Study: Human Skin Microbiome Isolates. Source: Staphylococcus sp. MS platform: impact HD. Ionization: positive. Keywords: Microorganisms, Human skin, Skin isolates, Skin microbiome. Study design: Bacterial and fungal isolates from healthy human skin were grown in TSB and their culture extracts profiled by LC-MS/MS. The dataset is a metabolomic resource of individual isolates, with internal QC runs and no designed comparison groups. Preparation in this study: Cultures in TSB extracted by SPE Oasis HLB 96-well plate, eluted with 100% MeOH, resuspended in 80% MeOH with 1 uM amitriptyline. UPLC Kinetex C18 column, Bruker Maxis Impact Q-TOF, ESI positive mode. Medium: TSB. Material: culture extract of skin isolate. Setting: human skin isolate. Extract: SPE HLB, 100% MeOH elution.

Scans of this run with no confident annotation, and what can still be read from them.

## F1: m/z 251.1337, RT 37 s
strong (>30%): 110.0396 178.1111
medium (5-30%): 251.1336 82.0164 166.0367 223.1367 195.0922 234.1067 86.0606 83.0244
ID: Fragments with one fitting formula: 86.0606 C4H8NO+. No confident formula. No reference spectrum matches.

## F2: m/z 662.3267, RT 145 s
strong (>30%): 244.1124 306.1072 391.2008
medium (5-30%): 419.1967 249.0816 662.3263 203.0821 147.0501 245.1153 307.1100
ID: No confident formula. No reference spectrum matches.

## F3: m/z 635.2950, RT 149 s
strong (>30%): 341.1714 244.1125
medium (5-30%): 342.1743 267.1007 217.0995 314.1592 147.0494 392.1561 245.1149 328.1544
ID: No confident formula. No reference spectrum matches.

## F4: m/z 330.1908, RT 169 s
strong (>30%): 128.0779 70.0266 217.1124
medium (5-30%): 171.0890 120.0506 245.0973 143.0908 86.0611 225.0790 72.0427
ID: No confident formula. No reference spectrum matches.

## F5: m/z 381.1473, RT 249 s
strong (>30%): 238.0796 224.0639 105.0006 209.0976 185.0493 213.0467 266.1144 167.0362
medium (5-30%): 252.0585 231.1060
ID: No confident formula. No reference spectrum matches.

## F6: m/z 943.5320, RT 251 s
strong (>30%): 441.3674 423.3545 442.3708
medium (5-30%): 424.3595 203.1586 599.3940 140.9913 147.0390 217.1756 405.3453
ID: No confident formula. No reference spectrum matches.
